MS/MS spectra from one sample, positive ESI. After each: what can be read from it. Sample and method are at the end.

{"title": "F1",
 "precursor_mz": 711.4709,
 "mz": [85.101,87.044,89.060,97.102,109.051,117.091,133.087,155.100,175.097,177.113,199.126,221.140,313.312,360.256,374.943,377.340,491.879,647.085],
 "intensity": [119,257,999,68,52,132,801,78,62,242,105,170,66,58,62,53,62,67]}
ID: Fragments with one fitting formula: 117.091 C6H13O2+, 109.051 C4H5N4+, 97.102 C7H13+, 89.060 C4H9O2+, 87.044 C4H7O2+, 85.101 C6H13+. No formula scored well. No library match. Retention 1.1 min. Collision energy 35.

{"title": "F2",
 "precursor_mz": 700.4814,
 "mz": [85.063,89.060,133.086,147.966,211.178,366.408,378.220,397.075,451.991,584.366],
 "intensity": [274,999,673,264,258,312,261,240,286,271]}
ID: Fragments with one fitting formula: 89.060 C4H9O2+. No formula scored well. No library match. Retention 1.2 min. Collision energy 35.

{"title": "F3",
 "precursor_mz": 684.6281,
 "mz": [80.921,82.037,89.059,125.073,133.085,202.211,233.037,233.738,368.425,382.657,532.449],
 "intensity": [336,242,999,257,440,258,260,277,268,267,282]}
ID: Fragments with one fitting formula: 89.059 C4H9O2+. No formula scored well. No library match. Retention 1.2 min. Collision energy 35.

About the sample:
Species: Homo sapiens
MS platform: Obitrap ID-X Tribrid
Sample metadata: material: tibial bone; time: 219 days post-mortem; method: reversed-phase C18, positive ESI, lipidomics; clinical group: deceased body donor; decomposition stage: Skeletonised
Dataset: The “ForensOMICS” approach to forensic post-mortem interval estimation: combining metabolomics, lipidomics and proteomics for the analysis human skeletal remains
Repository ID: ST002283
